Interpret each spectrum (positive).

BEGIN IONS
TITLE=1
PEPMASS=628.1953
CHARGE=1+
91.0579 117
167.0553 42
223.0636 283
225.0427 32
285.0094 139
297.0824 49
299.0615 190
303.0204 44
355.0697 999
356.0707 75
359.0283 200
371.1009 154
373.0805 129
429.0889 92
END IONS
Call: Reads as siloxane background ion. Retention 4097 s.

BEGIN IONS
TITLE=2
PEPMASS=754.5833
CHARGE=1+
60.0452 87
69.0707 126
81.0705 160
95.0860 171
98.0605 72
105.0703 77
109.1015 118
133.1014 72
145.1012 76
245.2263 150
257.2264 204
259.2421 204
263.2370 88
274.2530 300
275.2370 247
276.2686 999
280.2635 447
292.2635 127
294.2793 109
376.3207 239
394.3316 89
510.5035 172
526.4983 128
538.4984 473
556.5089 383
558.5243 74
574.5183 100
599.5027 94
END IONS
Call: Likely formula C43H79NO9 ([M+H]+, ion C43H80NO9+). Retention 4076 s.
Assigned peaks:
- m/z 60.0452 C2H6NO+
- m/z 69.0707 C5H9+
- m/z 81.0705 C6H9+
- m/z 95.0860 C7H11+
- m/z 98.0605 C5H8NO+
- m/z 105.0703 C8H9+
- m/z 109.1015 C8H13+
- m/z 133.1014 C10H13+
- m/z 145.1012 C11H13+
- m/z 245.2263 C18H29+
- m/z 257.2264 C19H29+
- m/z 259.2421 C19H31+
- m/z 263.2370 C18H31O+
- m/z 274.2530 C19H32N+
- m/z 275.2370 C19H31O+
- m/z 276.2686 C19H34N+
- m/z 280.2635 C18H34NO+
- m/z 292.2635 C19H34NO+
- m/z 294.2793 C19H36NO+
- m/z 376.3207 C24H42NO2+
- m/z 394.3316 C24H44NO3+
- m/z 510.5035 C36H64N+
- m/z 526.4983 C36H64NO+
- m/z 556.5089 C37H66NO2+
- m/z 558.5243 C37H68NO2+

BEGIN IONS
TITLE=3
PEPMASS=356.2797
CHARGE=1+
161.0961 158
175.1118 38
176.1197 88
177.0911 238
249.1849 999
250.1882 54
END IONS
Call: Likely formula C20H34O4 ([M+NH4]+, ion C20H38NO4+). Much of the strong signal is not assigned to this ion. Retention 4140 s.

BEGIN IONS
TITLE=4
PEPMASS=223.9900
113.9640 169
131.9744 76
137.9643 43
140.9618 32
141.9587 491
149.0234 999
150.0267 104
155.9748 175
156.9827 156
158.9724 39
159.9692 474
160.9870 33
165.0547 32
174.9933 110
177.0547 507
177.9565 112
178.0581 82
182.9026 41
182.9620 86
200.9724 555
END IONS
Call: Reads as inorganic or metal-containing ion. Retention 4117 s.

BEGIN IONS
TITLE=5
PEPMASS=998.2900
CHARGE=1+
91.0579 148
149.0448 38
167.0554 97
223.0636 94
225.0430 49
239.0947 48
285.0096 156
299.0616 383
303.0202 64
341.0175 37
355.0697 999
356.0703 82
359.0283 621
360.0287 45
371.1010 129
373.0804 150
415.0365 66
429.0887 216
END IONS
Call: Reads as siloxane background ion. Retention 4098 s.

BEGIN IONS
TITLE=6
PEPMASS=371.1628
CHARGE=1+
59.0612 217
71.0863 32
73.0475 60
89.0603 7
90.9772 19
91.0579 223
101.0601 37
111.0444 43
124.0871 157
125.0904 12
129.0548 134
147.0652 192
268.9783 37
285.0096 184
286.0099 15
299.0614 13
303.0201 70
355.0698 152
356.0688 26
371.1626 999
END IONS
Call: Reads as siloxane background ion. Retention 4083 s.

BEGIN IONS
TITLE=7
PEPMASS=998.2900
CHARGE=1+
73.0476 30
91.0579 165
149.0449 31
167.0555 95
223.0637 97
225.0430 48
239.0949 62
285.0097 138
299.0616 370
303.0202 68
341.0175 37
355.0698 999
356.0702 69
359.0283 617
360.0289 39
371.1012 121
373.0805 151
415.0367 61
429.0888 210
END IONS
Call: Reads as siloxane background ion. Retention 4050 s.

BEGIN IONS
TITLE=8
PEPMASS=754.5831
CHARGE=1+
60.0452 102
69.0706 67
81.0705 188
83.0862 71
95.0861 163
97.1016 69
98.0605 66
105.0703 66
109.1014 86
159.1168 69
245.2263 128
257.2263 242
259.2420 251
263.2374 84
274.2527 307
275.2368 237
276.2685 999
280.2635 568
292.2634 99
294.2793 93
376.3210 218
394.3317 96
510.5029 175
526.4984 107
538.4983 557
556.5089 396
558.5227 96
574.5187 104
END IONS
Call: Likely formula C43H79NO9 ([M+H]+, ion C43H80NO9+). Retention 4092 s.
Assigned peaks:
- m/z 60.0452 C2H6NO+
- m/z 69.0706 C5H9+
- m/z 81.0705 C6H9+
- m/z 83.0862 C6H11+
- m/z 95.0861 C7H11+
- m/z 97.1016 C7H13+
- m/z 98.0605 C5H8NO+
- m/z 105.0703 C8H9+
- m/z 109.1014 C8H13+
- m/z 159.1168 C12H15+
- m/z 245.2263 C18H29+
- m/z 257.2263 C19H29+
- m/z 259.2420 C19H31+
- m/z 263.2374 C18H31O+
- m/z 274.2527 C19H32N+
- m/z 275.2368 C19H31O+
- m/z 276.2685 C19H34N+
- m/z 280.2635 C18H34NO+
- m/z 292.2634 C19H34NO+
- m/z 294.2793 C19H36NO+
- m/z 376.3210 C24H42NO2+
- m/z 394.3317 C24H44NO3+
- m/z 526.4984 C36H64NO+
- m/z 556.5089 C37H66NO2+

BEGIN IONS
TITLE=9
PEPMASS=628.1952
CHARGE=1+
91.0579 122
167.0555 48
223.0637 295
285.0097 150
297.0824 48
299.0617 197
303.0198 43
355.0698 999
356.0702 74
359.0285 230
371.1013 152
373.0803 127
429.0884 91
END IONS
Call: Reads as siloxane background ion. Retention 4131 s.

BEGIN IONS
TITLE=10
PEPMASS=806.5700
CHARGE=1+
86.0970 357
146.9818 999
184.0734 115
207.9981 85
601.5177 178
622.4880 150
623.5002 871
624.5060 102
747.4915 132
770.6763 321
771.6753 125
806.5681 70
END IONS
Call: Best ion formula, uncertain: C44H82NNaO8P+. Retention 4095 s.
Assigned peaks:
- m/z 86.0970 C5H12N+
- m/z 146.9818 C2H5NaO4P+
- m/z 207.9981 C3H8NNaO6P+
- m/z 601.5177 C37H70NaO4+
- m/z 806.5681 precursor

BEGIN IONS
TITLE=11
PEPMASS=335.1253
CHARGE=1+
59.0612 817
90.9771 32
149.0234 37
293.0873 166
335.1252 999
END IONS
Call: Ion formula C19H20NaO4+; adduct and structure open. Another ion of the same compound would help confirm this. Retention 4083 s.

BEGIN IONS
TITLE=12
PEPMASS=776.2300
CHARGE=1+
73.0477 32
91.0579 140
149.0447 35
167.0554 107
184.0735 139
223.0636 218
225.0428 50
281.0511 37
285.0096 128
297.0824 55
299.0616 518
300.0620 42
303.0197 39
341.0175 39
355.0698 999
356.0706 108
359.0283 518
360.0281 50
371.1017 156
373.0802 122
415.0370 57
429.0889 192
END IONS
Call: Reads as siloxane background ion. Retention 4121 s.

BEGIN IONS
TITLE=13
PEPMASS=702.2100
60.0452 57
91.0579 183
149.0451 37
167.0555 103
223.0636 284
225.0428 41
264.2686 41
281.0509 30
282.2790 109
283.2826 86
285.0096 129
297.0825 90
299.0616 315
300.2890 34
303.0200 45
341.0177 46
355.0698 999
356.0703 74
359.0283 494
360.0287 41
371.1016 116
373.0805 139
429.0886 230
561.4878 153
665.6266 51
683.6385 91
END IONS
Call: Reads as siloxane background ion. Retention 4120 s.

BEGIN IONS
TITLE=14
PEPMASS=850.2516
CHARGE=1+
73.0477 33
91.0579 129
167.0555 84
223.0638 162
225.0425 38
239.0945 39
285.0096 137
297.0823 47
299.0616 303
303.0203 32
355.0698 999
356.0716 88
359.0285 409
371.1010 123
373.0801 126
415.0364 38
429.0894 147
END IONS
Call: Reads as siloxane background ion. Retention 4122 s.

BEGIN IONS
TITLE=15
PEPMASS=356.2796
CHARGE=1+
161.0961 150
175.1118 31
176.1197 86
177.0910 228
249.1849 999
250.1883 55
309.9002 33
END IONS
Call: Likely formula C20H34O4 ([M+NH4]+, ion C20H38NO4+). Much of the strong signal is not assigned to this ion. Retention 4124 s.

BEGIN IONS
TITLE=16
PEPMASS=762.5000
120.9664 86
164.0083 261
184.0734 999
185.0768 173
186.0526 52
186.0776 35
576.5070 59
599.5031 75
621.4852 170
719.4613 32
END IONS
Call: Best ion formula, uncertain: C41H74NNaO8P+. Retention 4091 s.
Assigned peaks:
- m/z 164.0083 C2H8NNaO4P+
- m/z 621.4852 C39H66NaO4+

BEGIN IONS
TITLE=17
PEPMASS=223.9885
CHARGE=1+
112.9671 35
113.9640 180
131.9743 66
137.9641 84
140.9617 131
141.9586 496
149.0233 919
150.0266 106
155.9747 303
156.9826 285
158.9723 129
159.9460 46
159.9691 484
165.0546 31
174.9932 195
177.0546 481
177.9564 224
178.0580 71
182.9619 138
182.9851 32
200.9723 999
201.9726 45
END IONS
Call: Reads as inorganic or metal-containing ion. Retention 4101 s.

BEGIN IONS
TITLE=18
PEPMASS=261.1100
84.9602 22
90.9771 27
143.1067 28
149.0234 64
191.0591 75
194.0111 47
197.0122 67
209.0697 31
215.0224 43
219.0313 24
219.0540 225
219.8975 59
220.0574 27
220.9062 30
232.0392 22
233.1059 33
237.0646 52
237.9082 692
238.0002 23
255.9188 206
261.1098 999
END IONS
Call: Best ion formula, uncertain: C13H18NaO4+. Another ion of the same compound would help confirm this. Much of the strong signal is not assigned to this ion. Retention 4127 s.

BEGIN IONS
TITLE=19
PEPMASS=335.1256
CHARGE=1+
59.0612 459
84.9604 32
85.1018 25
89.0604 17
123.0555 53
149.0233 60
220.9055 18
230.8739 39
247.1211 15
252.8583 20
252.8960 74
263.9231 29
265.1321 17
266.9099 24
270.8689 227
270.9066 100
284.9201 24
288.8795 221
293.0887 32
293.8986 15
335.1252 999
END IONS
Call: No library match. No confident formula. Fragments with one fitting formula: 123.0555 C6H7N2O+, 85.1018 C6H13+, 59.0612 C2H7N2+. Retention 4100 s.

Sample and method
Organism: Aspergillus nidulans
Instrument: Q Exactive
Preparation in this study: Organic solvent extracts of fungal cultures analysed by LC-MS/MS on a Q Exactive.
Sample metadata: genotype: wild type; strain: FGSC A4; extract: organic solvent extract
Project: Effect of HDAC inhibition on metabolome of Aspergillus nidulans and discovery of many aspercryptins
